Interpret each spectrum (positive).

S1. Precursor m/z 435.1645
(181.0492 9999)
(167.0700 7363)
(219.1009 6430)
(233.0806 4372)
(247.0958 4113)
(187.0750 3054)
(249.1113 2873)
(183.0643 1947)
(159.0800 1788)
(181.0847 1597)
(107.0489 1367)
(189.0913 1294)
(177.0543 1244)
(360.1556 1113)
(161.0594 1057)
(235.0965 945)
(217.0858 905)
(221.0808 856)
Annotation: Tentatively Ciwujiatone, COc1cc(C(=O)C2COC(c3cc(OC)c(O)c(OC)c3)C2CO)cc(OC)c1O or a related isomer (C22H26O9, [M+H]+). Confidence 0.51. Eluted at 9.3 min.
Peak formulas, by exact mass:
m/z 360.1556 C20H24O6+•
m/z 249.1113 C14H17O4+ (C8H10O5 lost)
m/z 247.0958 C14H15O4+ (C8H12O5 lost)
m/z 235.0965 C13H15O4+
m/z 233.0806 C13H13O4+
m/z 221.0808 C12H13O4+
m/z 219.1009 C13H15O3+
m/z 217.0858 C13H13O3+
m/z 189.0913 C12H13O2+
m/z 187.0750 C12H11O2+
m/z 183.0643 C9H11O4+
m/z 181.0847 C10H13O3+
m/z 181.0492 C9H9O4+
m/z 177.0543 C10H9O3+
m/z 167.0700 C9H11O3+
m/z 161.0594 C10H9O2+
m/z 159.0800 C11H11O+
m/z 107.0489 C7H7O+
Chance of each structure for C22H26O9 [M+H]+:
Ciwujiatone, COc1cc(C(=O)C2COC(c3cc(OC)c(O)c(OC)c3)C2CO)cc(OC)c1O (39%)
none of these (61%)

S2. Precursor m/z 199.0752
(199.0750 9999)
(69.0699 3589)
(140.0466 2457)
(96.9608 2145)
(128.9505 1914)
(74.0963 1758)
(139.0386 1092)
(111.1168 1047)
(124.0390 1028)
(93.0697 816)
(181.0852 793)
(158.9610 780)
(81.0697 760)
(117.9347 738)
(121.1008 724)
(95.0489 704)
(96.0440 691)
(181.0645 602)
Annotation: Tentative composition C13H11O2+. May be an in-source fragment. Eluted at 9.3 min.

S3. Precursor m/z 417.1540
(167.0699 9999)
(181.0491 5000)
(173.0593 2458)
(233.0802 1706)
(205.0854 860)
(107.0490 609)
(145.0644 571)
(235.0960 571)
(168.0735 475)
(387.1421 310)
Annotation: Tentatively Ciwujiatone, COc1cc(C(=O)C2COC(c3cc(OC)c(O)c(OC)c3)C2CO)cc(OC)c1O (C22H26O9, [M+H-H2O]+). Confidence 0.57. Eluted at 9.3 min.
Peak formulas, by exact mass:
m/z 235.0960 C13H15O4+ (C9H10O4 lost)
m/z 233.0802 C13H13O4+ (C9H12O4 lost)
m/z 205.0854 C12H13O3+
m/z 181.0491 C9H9O4+
m/z 173.0593 C11H9O2+
m/z 167.0699 C9H11O3+
m/z 145.0644 C10H9O+
m/z 107.0490 C7H7O+
Chance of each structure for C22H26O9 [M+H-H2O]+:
Ciwujiatone, COc1cc(C(=O)C2COC(c3cc(OC)c(O)c(OC)c3)C2CO)cc(OC)c1O (57%)
COc1cc(C2OCC3C2COC3(O)c2cc(OC)c(O)c(OC)c2)cc(OC)c1O (in silico) (3%)
none of these (40%)

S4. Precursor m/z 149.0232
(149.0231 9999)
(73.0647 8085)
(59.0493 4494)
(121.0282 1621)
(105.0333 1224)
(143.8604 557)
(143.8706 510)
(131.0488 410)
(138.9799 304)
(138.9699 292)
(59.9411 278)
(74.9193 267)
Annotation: The ion is C8H5O3+. May be an in-source fragment. Eluted at 9.3 min.

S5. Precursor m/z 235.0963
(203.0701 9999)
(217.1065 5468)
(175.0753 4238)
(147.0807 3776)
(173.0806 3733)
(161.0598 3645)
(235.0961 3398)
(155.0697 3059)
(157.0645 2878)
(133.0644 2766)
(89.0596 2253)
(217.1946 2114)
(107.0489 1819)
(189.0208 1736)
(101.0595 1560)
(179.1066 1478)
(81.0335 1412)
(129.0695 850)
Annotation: Ion C13H15O4+, likely [M+H]+ of C13H14O4; structure open. Confidence 0.89. Eluted at 9.4 min.
Peak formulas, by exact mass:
m/z 235.0961 precursor
m/z 203.0701 C12H11O3+ (CH4O lost)
m/z 179.1066 C11H15O2+ (C2O2 lost)
m/z 175.0753 C11H11O2+ (C2H4O2 lost)
m/z 161.0598 C10H9O2+ (C3H6O2 lost)
m/z 157.0645 C11H9O+ (C2H6O3 lost)
m/z 155.0697 C8H11O3+ (C5H4O lost)
m/z 147.0807 C10H11O+ (C3H4O3 lost)
m/z 133.0644 C9H9O+ (C4H6O3 lost)
m/z 129.0695 C10H9+ (C3H6O4 lost)
m/z 107.0489 C7H7O+ (C6H8O3 lost)
m/z 101.0595 C5H9O2+ (C8H6O2 lost)
m/z 89.0596 C4H9O2+ (C9H6O2 lost)
m/z 81.0335 C5H5O+ (C8H10O3 lost)

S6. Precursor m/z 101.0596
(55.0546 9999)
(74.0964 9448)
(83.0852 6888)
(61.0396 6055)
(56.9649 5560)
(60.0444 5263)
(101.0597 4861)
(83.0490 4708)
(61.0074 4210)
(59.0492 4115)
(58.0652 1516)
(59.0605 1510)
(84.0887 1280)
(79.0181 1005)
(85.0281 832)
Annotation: Ion C5H9O2+, likely [M+H]+ of C5H8O2; structure open. Eluted at 9.4 min.

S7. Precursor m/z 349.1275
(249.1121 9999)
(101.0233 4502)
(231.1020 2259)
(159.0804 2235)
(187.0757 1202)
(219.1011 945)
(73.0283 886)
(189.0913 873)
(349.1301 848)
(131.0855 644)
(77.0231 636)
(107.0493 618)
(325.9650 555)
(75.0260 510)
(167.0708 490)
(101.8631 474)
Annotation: Tentative composition C18H21O7+. This scan alone may not settle the call. Confidence 0.75. Eluted at 9.4 min.
Peak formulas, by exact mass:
m/z 349.1301 precursor
m/z 249.1121 C14H17O4+ (C4H4O3 lost)
m/z 231.1020 C14H15O3+ (C4H6O4 lost)
m/z 219.1011 C13H15O3+ (C5H6O4 lost)
m/z 189.0913 C12H13O2+ (C6H8O5 lost)
m/z 187.0757 C12H11O2+ (C6H10O5 lost)
m/z 167.0708 C9H11O3+ (C9H10O4 lost)
m/z 159.0804 C11H11O+ (C7H10O6 lost)
m/z 131.0855 C10H11+
m/z 107.0493 C7H7O+
m/z 101.0233 C4H5O3+
m/z 77.0231 C2H5O3+
m/z 73.0283 C3H5O2+

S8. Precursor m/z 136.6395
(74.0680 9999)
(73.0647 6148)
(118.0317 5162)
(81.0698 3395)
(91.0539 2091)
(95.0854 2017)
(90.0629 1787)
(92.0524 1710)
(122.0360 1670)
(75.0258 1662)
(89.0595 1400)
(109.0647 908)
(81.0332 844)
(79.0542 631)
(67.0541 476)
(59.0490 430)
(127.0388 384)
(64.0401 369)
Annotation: Formula: undetermined. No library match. Eluted at 9.4 min.

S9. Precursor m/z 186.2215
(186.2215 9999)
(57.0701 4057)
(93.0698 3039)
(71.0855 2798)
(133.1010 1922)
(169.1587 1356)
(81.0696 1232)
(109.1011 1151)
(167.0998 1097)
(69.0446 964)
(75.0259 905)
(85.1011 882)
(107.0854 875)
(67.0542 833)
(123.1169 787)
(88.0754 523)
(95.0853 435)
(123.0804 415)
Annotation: The ion is C12H28N+. Eluted at 9.4 min.

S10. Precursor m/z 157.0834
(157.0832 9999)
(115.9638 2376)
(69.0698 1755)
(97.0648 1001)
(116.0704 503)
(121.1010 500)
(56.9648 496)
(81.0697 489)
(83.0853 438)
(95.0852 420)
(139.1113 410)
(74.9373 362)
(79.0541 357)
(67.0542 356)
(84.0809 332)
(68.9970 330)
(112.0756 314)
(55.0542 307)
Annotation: Low-mass fragments fit 116.0704 C5H10NO2+, 112.0756 C6H10NO+, 84.0809 C5H10N+. Formula: undetermined. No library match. Eluted at 9.5 min.

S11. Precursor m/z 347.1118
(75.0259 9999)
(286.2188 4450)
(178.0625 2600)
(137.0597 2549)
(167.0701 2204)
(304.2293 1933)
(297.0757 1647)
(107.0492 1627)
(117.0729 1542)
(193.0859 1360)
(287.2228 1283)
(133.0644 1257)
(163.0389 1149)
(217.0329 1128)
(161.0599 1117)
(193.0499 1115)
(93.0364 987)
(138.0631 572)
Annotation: Tentative composition C18H19O7+. Much of the strong signal is not assigned to this ion. Eluted at 9.5 min.

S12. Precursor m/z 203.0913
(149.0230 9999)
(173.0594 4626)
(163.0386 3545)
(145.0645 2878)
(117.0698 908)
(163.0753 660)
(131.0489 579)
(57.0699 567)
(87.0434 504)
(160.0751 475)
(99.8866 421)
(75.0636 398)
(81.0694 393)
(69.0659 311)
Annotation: Low-mass fragments fit 87.0434 C4H7O2+, 57.0699 C4H9+. Formula: undetermined. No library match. Eluted at 9.5 min.

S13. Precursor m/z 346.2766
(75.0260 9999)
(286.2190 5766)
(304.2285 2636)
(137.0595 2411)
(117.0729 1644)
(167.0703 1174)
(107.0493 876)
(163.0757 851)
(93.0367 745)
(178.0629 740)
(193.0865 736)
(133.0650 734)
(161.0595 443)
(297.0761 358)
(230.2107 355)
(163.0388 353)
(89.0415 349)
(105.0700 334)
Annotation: Precursor loses C3H6 to 304.2285. Low-mass fragments fit 137.0595 C8H9O2+, 107.0493 C7H7O+. Tentative formulas, best first: C19H40NO2S+ (score 0.08, explains 71%). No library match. Eluted at 9.5 min.

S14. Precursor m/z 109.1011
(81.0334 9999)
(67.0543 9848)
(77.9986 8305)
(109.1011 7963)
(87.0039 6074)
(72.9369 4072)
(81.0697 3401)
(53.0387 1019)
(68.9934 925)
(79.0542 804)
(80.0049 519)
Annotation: The ion is C8H13+. May be an in-source fragment. Eluted at 9.5 min.

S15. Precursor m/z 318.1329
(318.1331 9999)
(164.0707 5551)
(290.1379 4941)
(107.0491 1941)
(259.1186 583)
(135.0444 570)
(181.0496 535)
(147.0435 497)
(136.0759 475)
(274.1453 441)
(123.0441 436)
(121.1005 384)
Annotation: Precursor loses CO to 290.1379. Tentative formulas, best first: C17H20NO5+ (score 0.85, explains 88%). Top candidate: [M+H]+ of C17H19NO5. Assuming C17H20NO5+: peaks explained: 290.1379 C16H20NO4+, 181.0496 C9H9O4+, 164.0707 C9H10NO2+, 147.0435 C9H7O2+, 136.0759 C8H10NO+, 135.0444 C8H7O2+, 123.0441 C7H7O2+, 121.1005 C9H13+, 107.0491 C7H7O+. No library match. Eluted at 9.5 min.

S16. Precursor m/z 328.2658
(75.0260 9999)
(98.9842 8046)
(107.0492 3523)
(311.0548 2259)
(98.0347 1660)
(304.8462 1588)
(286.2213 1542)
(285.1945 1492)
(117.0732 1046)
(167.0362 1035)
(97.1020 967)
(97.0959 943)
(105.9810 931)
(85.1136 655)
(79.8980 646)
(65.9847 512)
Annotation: Low-mass fragments fit 107.0492 C7H7O+, 98.0347 C3H4N3O+. Formula: undetermined. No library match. Eluted at 9.6 min.

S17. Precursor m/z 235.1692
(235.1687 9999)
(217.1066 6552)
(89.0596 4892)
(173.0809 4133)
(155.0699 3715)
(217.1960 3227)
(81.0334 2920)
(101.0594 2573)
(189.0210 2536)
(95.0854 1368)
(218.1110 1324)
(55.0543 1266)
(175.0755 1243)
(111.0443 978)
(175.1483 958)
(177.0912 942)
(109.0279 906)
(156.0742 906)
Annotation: Ion C15H23O2+, likely [M+H]+ of C15H22O2; structure open. Eluted at 9.6 min.

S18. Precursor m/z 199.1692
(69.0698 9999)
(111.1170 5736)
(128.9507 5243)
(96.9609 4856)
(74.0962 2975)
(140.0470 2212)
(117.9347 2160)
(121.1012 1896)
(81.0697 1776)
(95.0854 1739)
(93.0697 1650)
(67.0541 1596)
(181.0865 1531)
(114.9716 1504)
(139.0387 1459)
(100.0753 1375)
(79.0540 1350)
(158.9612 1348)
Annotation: Ion C12H23O2+, likely [M+H]+ of C12H22O2; structure open. Confidence 0.78. Eluted at 9.6 min.
Peak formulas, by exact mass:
m/z 121.1012 C9H13+ (C3H10O2 lost)
m/z 111.1170 C8H15+ (C4H8O2 lost)
m/z 95.0854 C7H11+ (C5H12O2 lost)
m/z 93.0697 C7H9+ (C5H14O2 lost)
m/z 81.0697 C6H9+ (C6H14O2 lost)
m/z 79.0540 C6H7+ (C6H16O2 lost)
m/z 69.0698 C5H9+ (C7H14O2 lost)
m/z 67.0541 C5H7+ (C7H16O2 lost)

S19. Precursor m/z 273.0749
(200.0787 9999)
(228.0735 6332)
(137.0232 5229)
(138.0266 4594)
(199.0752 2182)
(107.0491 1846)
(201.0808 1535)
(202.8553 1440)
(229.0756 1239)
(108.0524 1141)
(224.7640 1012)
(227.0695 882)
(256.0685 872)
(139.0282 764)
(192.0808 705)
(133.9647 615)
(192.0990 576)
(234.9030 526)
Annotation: The ion is C15H13O5+. This scan alone may not settle the call. Much of the strong signal is not assigned to this ion. Eluted at 9.6 min.

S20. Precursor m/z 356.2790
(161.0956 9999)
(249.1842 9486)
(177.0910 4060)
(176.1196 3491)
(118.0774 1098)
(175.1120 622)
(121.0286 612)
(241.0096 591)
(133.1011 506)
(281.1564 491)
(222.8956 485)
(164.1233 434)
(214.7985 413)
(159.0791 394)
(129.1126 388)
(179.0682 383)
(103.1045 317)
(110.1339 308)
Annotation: Tentatively 1,4-bis(2-tert-butylperoxypropan-2-yl)benzene, CC(C)(C)OOC(C)(C)c1ccc(C(C)(C)OOC(C)(C)C)cc1 (C20H34O4, [M+NH4]+). Confidence 0.56. Eluted at 9.6 min.
Peak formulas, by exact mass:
m/z 177.0910 C11H13O2+ (C9H25NO2 lost)
m/z 176.1196 C12H16O+•
m/z 175.1120 C12H15O+ (C8H23NO3 lost)
m/z 161.0956 C11H13O+ (C9H25NO3 lost)
m/z 133.1011 C10H13+
m/z 121.0286 C7H5O2+
m/z 118.0774 C9H10+•
Chance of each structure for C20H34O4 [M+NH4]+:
1,4-bis(2-tert-butylperoxypropan-2-yl)benzene, CC(C)(C)OOC(C)(C)c1ccc(C(C)(C)OOC(C)(C)C)cc1 (56%)
none of these (44%)

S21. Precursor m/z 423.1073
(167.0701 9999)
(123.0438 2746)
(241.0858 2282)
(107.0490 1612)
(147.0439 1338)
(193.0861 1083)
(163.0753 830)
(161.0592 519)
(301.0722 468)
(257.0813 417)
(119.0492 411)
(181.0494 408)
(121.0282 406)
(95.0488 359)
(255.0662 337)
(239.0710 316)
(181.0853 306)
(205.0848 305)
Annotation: Tentative composition C23H19O8+. Confidence 0.54. Eluted at 9.6 min.
Peak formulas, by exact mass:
m/z 257.0813 C15H13O4+ (C8H6O4 lost)
m/z 241.0858 C15H13O3+ (C8H6O5 lost)
m/z 193.0861 C11H13O3+
m/z 181.0494 C9H9O4+
m/z 167.0701 C9H11O3+
m/z 163.0753 C10H11O2+
m/z 161.0592 C10H9O2+
m/z 147.0439 C9H7O2+
m/z 123.0438 C7H7O2+
m/z 121.0282 C7H5O2+
m/z 119.0492 C8H7O+
m/z 107.0490 C7H7O+
Chance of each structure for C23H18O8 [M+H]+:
Interfungin, CC(=O)C(=Cc1ccc(O)c(O)c1)c1c(O)cc(C=Cc2ccc(O)c(O)c2)oc1=O (13%)
none of these (87%)

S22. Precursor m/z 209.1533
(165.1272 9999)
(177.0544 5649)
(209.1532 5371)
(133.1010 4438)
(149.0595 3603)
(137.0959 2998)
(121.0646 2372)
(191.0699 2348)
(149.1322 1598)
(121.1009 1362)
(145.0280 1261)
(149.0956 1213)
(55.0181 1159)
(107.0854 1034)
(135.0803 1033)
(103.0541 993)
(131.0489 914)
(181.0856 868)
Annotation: The ion is C13H21O2+. This scan alone may not settle the call. Confidence 0.96. Eluted at 9.6 min.
Peak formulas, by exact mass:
m/z 209.1532 precursor
m/z 165.1272 C11H17O+ (C2H4O lost)
m/z 149.1322 C11H17+ (C2H4O2 lost)
m/z 149.0956 C10H13O+ (C3H8O lost)
m/z 137.0959 C9H13O+ (C4H8O lost)
m/z 135.0803 C9H11O+ (C4H10O lost)
m/z 133.1010 C10H13+ (C3H8O2 lost)
m/z 121.1009 C9H13+ (C4H8O2 lost)
m/z 121.0646 C8H9O+ (C5H12O lost)
m/z 107.0854 C8H11+ (C5H10O2 lost)
m/z 103.0541 C8H7+ (C5H14O2 lost)
m/z 55.0181 C3H3O+ (C10H18O lost)
Chance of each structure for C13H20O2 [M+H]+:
CC(=O)C=CC12OC1(C)CCCC2(C)C (28%)
CC1CC=C2C(C)(C)CC(=O)CC2(C)O1 (4%)
none of these (68%)

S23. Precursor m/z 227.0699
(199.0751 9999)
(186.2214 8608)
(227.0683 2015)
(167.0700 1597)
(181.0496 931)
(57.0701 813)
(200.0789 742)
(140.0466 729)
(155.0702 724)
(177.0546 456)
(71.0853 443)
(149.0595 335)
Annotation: The ion is C14H11O3+. Eluted at 9.6 min.

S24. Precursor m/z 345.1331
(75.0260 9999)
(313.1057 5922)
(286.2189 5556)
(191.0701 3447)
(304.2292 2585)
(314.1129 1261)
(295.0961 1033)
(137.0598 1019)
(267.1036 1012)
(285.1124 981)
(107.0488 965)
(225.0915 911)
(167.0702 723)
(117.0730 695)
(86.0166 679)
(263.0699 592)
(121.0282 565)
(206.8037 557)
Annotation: The ion is C19H21O6+. This scan alone may not settle the call. Much of the strong signal is not assigned to this ion. Eluted at 9.6 min.

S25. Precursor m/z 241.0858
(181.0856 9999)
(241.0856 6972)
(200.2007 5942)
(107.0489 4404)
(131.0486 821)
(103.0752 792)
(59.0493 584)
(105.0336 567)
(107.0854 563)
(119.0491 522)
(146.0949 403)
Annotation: The ion is C15H13O3+. Eluted at 9.7 min.

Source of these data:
The study covers: Aspergillaceae sp., Meruliaceae sp.
Mass spectrometer: Q Exactive Plus
Extract: 50/50 methanol/water
Material: unwetted wood shavings
Data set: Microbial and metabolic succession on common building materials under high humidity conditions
